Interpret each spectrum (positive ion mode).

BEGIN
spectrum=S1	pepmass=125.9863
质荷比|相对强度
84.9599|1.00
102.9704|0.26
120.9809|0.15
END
Reads as calcium adduct ion (CaC3H4NO2+). Confidence 0.65. Observed at 0.8 min.

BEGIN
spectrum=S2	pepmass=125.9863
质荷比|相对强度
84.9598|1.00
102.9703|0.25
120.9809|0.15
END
Reads as calcium adduct ion (CaC3H4NO2+). Confidence 0.65. Observed at 1.1 min.

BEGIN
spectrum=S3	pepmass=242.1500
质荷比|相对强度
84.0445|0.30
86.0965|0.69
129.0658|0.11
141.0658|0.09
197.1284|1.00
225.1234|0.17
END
[M+H]+ of C11H19N3O3; a weak lead is CC(C)CC1NC(=O)C(CCC(N)=O)NC1=O or something close to it. Class: Carboxylic acids and derivatives. Confidence 0.63. Observed at 1.3 min.
Annotated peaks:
- 225.1234 = C11H17N2O3+ (NH3 lost)
- 197.1284 = C10H17N2O2+ (CH3NO lost)
- 141.0658 = C6H9N2O2+ (C5H11NO lost)
- 129.0658 = C5H9N2O2+ (C6H11NO lost)
- 86.0965 = C5H12N+ (C6H8N2O3 lost)
- 84.0445 = C4H6NO+ (C7H14N2O2 lost)
Ranked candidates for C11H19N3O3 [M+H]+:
- CC(C)CC1NC(=O)C(CCC(N)=O)NC1=O (63%)
- 3-(5-butan-2-yl-3,6-dioxopiperazin-2-yl)propanamide, CCC(C)C1NC(=O)C(CCC(N)=O)NC1=O (in silico) (3%)
- something else (34%)

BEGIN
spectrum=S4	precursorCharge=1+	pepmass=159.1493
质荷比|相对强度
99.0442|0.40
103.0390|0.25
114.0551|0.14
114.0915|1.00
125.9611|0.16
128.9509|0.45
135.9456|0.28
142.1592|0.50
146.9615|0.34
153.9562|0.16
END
Tentative composition C8H19N2O+. Much of the strong signal is not assigned to this ion. Observed at 1.1 min.

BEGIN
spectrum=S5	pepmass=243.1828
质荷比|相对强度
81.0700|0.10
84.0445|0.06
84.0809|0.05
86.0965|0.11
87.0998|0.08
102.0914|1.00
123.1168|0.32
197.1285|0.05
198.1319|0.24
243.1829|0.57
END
Fragments with one fitting formula: 123.1168 C9H15+, 102.0914 C5H12NO+, 86.0965 C5H12N+, 84.0809 C5H10N+, 84.0445 C4H6NO+, 81.0700 C6H9+. No formula scored well. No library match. Observed at 1.3 min.

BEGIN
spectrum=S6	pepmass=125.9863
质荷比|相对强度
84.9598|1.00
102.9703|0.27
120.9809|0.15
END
Reads as calcium adduct ion (CaC3H4NO2+). Confidence 0.65. Observed at 1.2 min.

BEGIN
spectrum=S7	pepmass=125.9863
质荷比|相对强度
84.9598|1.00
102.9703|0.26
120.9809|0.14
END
Reads as calcium adduct ion (CaC3H4NO2+). Confidence 0.65. Observed at 1.4 min.

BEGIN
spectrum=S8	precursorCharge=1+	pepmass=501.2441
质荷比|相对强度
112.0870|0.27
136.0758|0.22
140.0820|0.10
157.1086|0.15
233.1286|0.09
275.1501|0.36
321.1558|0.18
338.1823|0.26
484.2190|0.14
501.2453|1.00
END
[M+H]+ of C24H32N6O6; probably Arg-Tyr-Tyr, NC(N)=NCCCC(N)C(=O)NC(Cc1ccc(O)cc1)C(=O)NC(Cc1ccc(O)cc1)C(=O)O or a near isomer. Class: Polypeptides. Confidence 0.73. Observed at 0.8 min.
Annotated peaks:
- 501.2453 = C24H33N6O6+ precursor
- 484.2190 = C24H30N5O6+ (NH3 lost)
- 338.1823 = C15H24N5O4+ (C9H9NO2 lost)
- 321.1558 = C15H21N4O4+ (C9H12N2O2 lost)
- 233.1286 = C13H17N2O2+
- 157.1086 = C6H13N4O+
- 140.0820 = C6H10N3O+
- 136.0758 = C8H10NO+
- 112.0870 = C5H10N3+
Ranked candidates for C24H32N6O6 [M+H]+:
- Arg-Tyr-Tyr, NC(N)=NCCCC(N)C(=O)NC(Cc1ccc(O)cc1)C(=O)NC(Cc1ccc(O)cc1)C(=O)O (73%)
- Tyr-Arg-Tyr, NC(N)=NCCCC(NC(=O)C(N)Cc1ccc(O)cc1)C(=O)NC(Cc1ccc(O)cc1)C(=O)O (5%)
- something else (22%)

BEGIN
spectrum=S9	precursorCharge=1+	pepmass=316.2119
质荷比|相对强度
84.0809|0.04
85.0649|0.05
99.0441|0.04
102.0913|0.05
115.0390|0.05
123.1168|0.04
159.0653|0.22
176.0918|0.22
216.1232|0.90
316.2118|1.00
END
Tentatively COC(=O)CCC(=O)OCCN1C(C)(C)CC(O)CC1(C)C (C16H29NO5, [M+H]+). Confidence 0.66. Observed at 1.3 min.
Annotated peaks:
- 316.2118 = C16H30NO5+ precursor
- 216.1232 = C10H18NO4+ (C6H12O lost)
- 176.0918 = C7H14NO4+ (C9H16O lost)
- 159.0653 = C7H11O4+ (C9H19NO lost)
- 123.1168 = C9H15+ (C7H15NO5 lost)
- 115.0390 = C5H7O3+
- 102.0913 = C5H12NO+
- 99.0441 = C5H7O2+
- 85.0649 = C5H9O+
- 84.0809 = C5H10N+
Ranked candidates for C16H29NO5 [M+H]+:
- COC(=O)CCC(=O)OCCN1C(C)(C)CC(O)CC1(C)C (66%)
- C=C(CC(=O)OC)OOCCN1C(C)(C)CC(O)CC1(C)C (6%)
- COC(=O)CCC(=O)OCCN1C(C)(C)CCC(O)C1(C)C (3%)
- something else (25%)

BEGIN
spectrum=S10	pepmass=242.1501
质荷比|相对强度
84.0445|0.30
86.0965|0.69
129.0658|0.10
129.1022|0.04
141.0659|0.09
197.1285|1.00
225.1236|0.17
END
[M+H]+ of C11H19N3O3; a weak lead is CC(C)CC1NC(=O)C(CCC(N)=O)NC1=O or something close to it. Class: Carboxylic acids and derivatives. Confidence 0.63. Observed at 1.4 min.
Annotated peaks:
- 225.1236 = C11H17N2O3+ (NH3 lost)
- 197.1285 = C10H17N2O2+ (CH3NO lost)
- 141.0659 = C6H9N2O2+ (C5H11NO lost)
- 129.1022 = C6H13N2O+ (C5H7NO2 lost)
- 129.0658 = C5H9N2O2+ (C6H11NO lost)
- 86.0965 = C5H12N+ (C6H8N2O3 lost)
- 84.0445 = C4H6NO+ (C7H14N2O2 lost)
Ranked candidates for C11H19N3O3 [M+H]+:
- CC(C)CC1NC(=O)C(CCC(N)=O)NC1=O (63%)
- 3-(5-butan-2-yl-3,6-dioxopiperazin-2-yl)propanamide, CCC(C)C1NC(=O)C(CCC(N)=O)NC1=O (in silico) (3%)
- something else (34%)

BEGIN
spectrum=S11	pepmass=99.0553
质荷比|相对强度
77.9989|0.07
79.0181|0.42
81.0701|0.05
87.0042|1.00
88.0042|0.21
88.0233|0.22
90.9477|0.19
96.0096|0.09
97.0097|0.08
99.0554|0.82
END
Ion formula C4H7N2O+; adduct and structure open. This scan alone may not settle the call. Much of the strong signal is not assigned to this ion. Observed at 1.1 min.

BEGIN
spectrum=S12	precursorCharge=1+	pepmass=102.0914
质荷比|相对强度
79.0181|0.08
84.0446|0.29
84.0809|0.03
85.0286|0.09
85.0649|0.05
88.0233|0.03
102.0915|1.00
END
Ion formula C5H12NO+; adduct and structure open. Observed at 0.9 min.

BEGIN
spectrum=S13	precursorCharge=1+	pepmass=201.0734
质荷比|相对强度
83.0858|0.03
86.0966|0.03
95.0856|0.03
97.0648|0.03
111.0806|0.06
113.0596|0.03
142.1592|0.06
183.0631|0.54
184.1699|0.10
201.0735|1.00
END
Ion C7H14NaO5+, likely [M+Na]+ of C7H14O5; structure open. Confidence 0.85. Observed at 1.3 min.
Annotated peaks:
- 201.0735 = C7H14NaO5+ precursor
- 183.0631 = C7H12NaO4+ (H2O lost)
- 113.0596 = C6H9O2+ (CH5NaO3 lost)
- 97.0648 = C6H9O+ (CH5NaO4 lost)
- 83.0858 = C6H11+ (CH3NaO5 lost)

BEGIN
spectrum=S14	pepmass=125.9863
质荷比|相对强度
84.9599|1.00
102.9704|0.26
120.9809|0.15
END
Reads as calcium adduct ion (CaC3H4NO2+). Confidence 0.65. Observed at 1.3 min.

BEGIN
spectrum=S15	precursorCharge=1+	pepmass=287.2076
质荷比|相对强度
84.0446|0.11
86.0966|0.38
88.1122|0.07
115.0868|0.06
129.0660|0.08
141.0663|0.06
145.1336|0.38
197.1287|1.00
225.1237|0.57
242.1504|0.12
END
Mass differences fit C2H7N to 242.1504. Fragments with one fitting formula: 145.1336 C7H17N2O+, 141.0663 C6H9N2O2+, 129.0660 C5H9N2O2+, 115.0868 C5H11N2O+, 88.1122 C5H14N+, 86.0966 C5H12N+, 84.0446 C4H6NO+. Often a marker: 86.0966 (leucine or isoleucine immonium); isomers are possible. Ranked ion formulas (unconfirmed): C13H27N4O3+ 0.40. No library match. Observed at 1.3 min.

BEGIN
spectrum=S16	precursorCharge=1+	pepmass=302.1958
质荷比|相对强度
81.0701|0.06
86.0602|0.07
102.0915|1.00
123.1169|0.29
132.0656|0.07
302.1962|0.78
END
Tentatively CC1(C)CC(OC(=O)CCC(=O)O)CC(C)(C)N1CCO (C15H27NO5, [M+H]+). Confidence 0.56. Observed at 0.7 min.
Annotated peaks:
- 302.1962 = C15H28NO5+ precursor
- 132.0656 = C5H10NO3+ (C10H18O2 lost)
- 123.1169 = C9H15+ (C6H13NO5 lost)
- 102.0915 = C5H12NO+
- 86.0602 = C4H8NO+
- 81.0701 = C6H9+
Ranked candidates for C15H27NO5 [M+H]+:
- CC1(C)CC(OC(=O)CCC(=O)O)CC(C)(C)N1CCO (56%)
- CC1(C)CC(O)CC(C)(C)N1CCOC(=O)CCC(=O)O (7%)
- CCON1C(C)(C)CC(OC(=O)CCC(=O)O)CC1(C)C (3%)
- something else (34%)

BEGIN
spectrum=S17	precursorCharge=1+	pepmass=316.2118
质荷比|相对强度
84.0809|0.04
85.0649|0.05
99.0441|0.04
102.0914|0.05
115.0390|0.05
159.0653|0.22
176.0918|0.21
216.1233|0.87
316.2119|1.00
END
Tentatively COC(=O)CCC(=O)OCCN1C(C)(C)CC(O)CC1(C)C (C16H29NO5, [M+H]+). Confidence 0.66. Observed at 1.1 min.
Annotated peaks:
- 316.2119 = C16H30NO5+ precursor
- 216.1233 = C10H18NO4+ (C6H12O lost)
- 176.0918 = C7H14NO4+ (C9H16O lost)
- 159.0653 = C7H11O4+ (C9H19NO lost)
- 115.0390 = C5H7O3+
- 102.0914 = C5H12NO+
- 99.0441 = C5H7O2+
- 85.0649 = C5H9O+
- 84.0809 = C5H10N+
Ranked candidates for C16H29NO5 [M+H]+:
- COC(=O)CCC(=O)OCCN1C(C)(C)CC(O)CC1(C)C (66%)
- C=C(CC(=O)OC)OOCCN1C(C)(C)CC(O)CC1(C)C (6%)
- COC(=O)CCC(=O)OCCN1C(C)(C)CCC(O)C1(C)C (3%)
- something else (25%)

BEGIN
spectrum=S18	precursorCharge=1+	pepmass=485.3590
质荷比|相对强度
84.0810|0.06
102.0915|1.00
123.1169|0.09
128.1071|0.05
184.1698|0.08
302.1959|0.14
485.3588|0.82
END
[M+H]+ of C26H48N2O6, probably CC1(C)CC(OC(=O)CCC(=O)OC2CC(C)(C)N(CCO)C(C)(C)C2)CC(C)(C)N1CCO. Class: Piperidines. Confidence 0.72. Observed at 1.3 min.
Annotated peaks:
- 485.3588 = C26H49N2O6+ precursor
- 302.1959 = C15H28NO5+ (*OC(=O)CCC(=O)OC1CC(C)(C)N(CCO)C(C)(C)C1)
- 184.1698 = C11H22NO+ (*C1CC(C)(C)N(CCO)C(C)(C)C1)
- 128.1071 = C7H14NO+
- 123.1169 = C9H15+
- 102.0915 = C5H12NO+
- 84.0810 = C5H10N+ tetrahydropyridinium (piperidine type)
Ranked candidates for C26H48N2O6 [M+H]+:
- CC1(C)CC(OC(=O)CCC(=O)OC2CC(C)(C)N(CCO)C(C)(C)C2)CC(C)(C)N1CCO (72%)
- CCON1C(C)(C)CC(OC(=O)CCC(=O)OC2CC(C)(C)N(OCC)C(C)(C)C2)CC1(C)C (4%)
- something else (24%)

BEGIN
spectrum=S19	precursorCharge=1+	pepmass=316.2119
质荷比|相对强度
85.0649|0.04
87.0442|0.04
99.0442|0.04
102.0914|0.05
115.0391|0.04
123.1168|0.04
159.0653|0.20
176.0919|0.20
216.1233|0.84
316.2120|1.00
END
Tentatively COC(=O)CCC(=O)OCCN1C(C)(C)CC(O)CC1(C)C (C16H29NO5, [M+H]+). Confidence 0.66. Observed at 1.2 min.
Annotated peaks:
- 316.2120 = C16H30NO5+ precursor
- 216.1233 = C10H18NO4+ (C6H12O lost)
- 176.0919 = C7H14NO4+ (C9H16O lost)
- 159.0653 = C7H11O4+ (C9H19NO lost)
- 123.1168 = C9H15+ (C7H15NO5 lost)
- 115.0391 = C5H7O3+
- 102.0914 = C5H12NO+
- 99.0442 = C5H7O2+
- 87.0442 = C4H7O2+
- 85.0649 = C5H9O+
Ranked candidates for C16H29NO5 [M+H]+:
- COC(=O)CCC(=O)OCCN1C(C)(C)CC(O)CC1(C)C (66%)
- C=C(CC(=O)OC)OOCCN1C(C)(C)CC(O)CC1(C)C (6%)
- COC(=O)CCC(=O)OCCN1C(C)(C)CCC(O)C1(C)C (3%)
- something else (25%)

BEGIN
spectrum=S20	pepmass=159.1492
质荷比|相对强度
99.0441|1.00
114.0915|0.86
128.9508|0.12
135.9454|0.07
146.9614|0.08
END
Tentative composition C8H19N2O+. Observed at 0.9 min.

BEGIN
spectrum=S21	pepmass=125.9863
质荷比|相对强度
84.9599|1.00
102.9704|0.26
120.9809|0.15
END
Reads as calcium adduct ion (CaC3H4NO2+). Confidence 0.65. Observed at 0.7 min.

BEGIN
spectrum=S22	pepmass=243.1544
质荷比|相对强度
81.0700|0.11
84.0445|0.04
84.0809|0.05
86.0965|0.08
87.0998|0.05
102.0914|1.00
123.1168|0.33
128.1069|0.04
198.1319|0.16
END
Fragments with one fitting formula: 123.1168 C9H15+, 102.0914 C5H12NO+, 86.0965 C5H12N+, 84.0809 C5H10N+, 81.0700 C6H9+. No formula scored well. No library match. Observed at 1.3 min.

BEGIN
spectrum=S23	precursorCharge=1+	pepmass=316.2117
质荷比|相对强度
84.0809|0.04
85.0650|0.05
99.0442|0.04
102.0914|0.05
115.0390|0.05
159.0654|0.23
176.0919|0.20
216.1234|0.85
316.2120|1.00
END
Tentatively COC(=O)CCC(=O)OCCN1C(C)(C)CC(O)CC1(C)C (C16H29NO5, [M+H]+). Confidence 0.66. Observed at 1.0 min.
Annotated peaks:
- 316.2120 = C16H30NO5+ precursor
- 216.1234 = C10H18NO4+ (C6H12O lost)
- 176.0919 = C7H14NO4+ (C9H16O lost)
- 159.0654 = C7H11O4+ (C9H19NO lost)
- 115.0390 = C5H7O3+
- 102.0914 = C5H12NO+
- 99.0442 = C5H7O2+
- 85.0650 = C5H9O+
- 84.0809 = C5H10N+
Ranked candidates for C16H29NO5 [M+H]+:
- COC(=O)CCC(=O)OCCN1C(C)(C)CC(O)CC1(C)C (66%)
- C=C(CC(=O)OC)OOCCN1C(C)(C)CC(O)CC1(C)C (6%)
- COC(=O)CCC(=O)OCCN1C(C)(C)CCC(O)C1(C)C (3%)
- something else (25%)

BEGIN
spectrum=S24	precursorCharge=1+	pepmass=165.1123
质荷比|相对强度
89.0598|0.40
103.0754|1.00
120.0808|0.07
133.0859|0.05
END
[M+H]+ of C7H16O4, probably Triethylene glycol monomethyl ether, COCCOCCOCCO. Confidence 0.85. Observed at 0.6 min.
Annotated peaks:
- 133.0859 = C6H13O3+ (CH4O lost)
- 103.0754 = C5H11O2+ (*CCOCCOC)
- 89.0598 = C4H9O2+ (C3H8O2 lost)
Ranked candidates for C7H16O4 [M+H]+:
- Triethylene glycol monomethyl ether, COCCOCCOCCO (85%)
- something else (15%)

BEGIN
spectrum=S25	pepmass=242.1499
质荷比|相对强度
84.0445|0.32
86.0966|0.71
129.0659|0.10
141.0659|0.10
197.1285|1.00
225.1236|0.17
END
[M+H]+ of C11H19N3O3; a weak lead is CC(C)CC1NC(=O)C(CCC(N)=O)NC1=O or something close to it. Class: Carboxylic acids and derivatives. Confidence 0.63. Observed at 1.2 min.
Annotated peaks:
- 225.1236 = C11H17N2O3+ (NH3 lost)
- 197.1285 = C10H17N2O2+ (CH3NO lost)
- 141.0659 = C6H9N2O2+ (C5H11NO lost)
- 129.0659 = C5H9N2O2+ (C6H11NO lost)
- 86.0966 = C5H12N+ (C6H8N2O3 lost)
- 84.0445 = C4H6NO+ (C7H14N2O2 lost)
Ranked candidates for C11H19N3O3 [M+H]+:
- CC(C)CC1NC(=O)C(CCC(N)=O)NC1=O (63%)
- 3-(5-butan-2-yl-3,6-dioxopiperazin-2-yl)propanamide, CCC(C)C1NC(=O)C(CCC(N)=O)NC1=O (in silico) (3%)
- something else (34%)

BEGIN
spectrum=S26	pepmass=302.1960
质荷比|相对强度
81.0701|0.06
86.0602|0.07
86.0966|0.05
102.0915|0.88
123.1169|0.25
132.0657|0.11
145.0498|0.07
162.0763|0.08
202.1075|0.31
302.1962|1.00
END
Tentatively CC1(C)CC(OC(=O)CCC(=O)O)CC(C)(C)N1CCO (C15H27NO5, [M+H]+). Confidence 0.54. Observed at 0.5 min.
Annotated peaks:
- 302.1962 = C15H28NO5+ precursor
- 202.1075 = C9H16NO4+ (C6H12O lost)
- 162.0763 = C6H12NO4+ (C9H16O lost)
- 145.0498 = C6H9O4+ (C9H19NO lost)
- 132.0657 = C5H10NO3+ (C10H18O2 lost)
- 123.1169 = C9H15+ (C6H13NO5 lost)
- 102.0915 = C5H12NO+
- 86.0966 = C5H12N+
- 86.0602 = C4H8NO+
- 81.0701 = C6H9+
Ranked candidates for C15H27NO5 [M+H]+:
- CC1(C)CC(OC(=O)CCC(=O)O)CC(C)(C)N1CCO (54%)
- CC1(C)CC(O)CC(C)(C)N1CCOC(=O)CCC(=O)O (7%)
- CCON1C(C)(C)CC(OC(=O)CCC(=O)O)CC1(C)C (3%)
- something else (36%)

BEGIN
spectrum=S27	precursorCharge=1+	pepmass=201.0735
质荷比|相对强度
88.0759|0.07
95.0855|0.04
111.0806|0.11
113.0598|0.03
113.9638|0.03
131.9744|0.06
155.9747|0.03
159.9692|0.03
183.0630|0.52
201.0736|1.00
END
Ion C7H14NaO5+, likely [M+Na]+ of C7H14O5; structure open. Confidence 0.84. Observed at 1.1 min.
Annotated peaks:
- 201.0736 = C7H14NaO5+ precursor
- 183.0630 = C7H12NaO4+ (H2O lost)
- 113.0598 = C6H9O2+ (CH5NaO3 lost)

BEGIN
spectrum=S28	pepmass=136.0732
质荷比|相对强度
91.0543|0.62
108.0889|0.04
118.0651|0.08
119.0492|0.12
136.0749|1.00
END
Ion formula C6H11NNaO+; adduct and structure open. This ion alone may not settle the call. Observed at 1.0 min.

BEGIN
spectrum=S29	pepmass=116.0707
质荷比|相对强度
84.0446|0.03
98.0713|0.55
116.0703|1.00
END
Ion formula C5H10NO2+; adduct and structure open. Observed at 0.3 min.

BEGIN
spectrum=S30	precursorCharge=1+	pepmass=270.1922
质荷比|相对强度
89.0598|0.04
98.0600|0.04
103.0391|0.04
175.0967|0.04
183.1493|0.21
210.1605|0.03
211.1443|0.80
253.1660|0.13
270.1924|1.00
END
[M+H]+ of C12H23N5O2; a weak lead is cyclo(L-Leu-Arg), CC(C)CC1NC(=O)C(CCCNC(=N)N)NC1=O or something close to it. Class: Carboxylic acids and derivatives. Confidence 0.50. Observed at 0.7 min.
Annotated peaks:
- 270.1924 = C12H24N5O2+ precursor
- 253.1660 = C12H21N4O2+ (NH3 lost)
- 211.1443 = C11H19N2O2+ (CH5N3 lost)
- 210.1605 = C11H20N3O+ (CH4N2O lost)
- 183.1493 = C10H19N2O+ (C2H5N3O lost)
- 98.0600 = C5H8NO+ (C7H16N4O lost)
Ranked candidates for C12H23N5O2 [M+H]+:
- cyclo(L-Leu-Arg), CC(C)CC1NC(=O)C(CCCNC(=N)N)NC1=O (42%)
- CCC(C)C1NC(=O)C(CCCNC(=N)N)NC1=O (in silico) (8%)
- something else (50%)

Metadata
Organism: Homo sapiens
MS platform: Q Exactive
Material: tooth powder
Clinical group: no disease reported
Extract: methanol-water (1:1)
Method: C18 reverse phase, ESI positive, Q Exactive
Data set: phase2 1000 teeth
Accession: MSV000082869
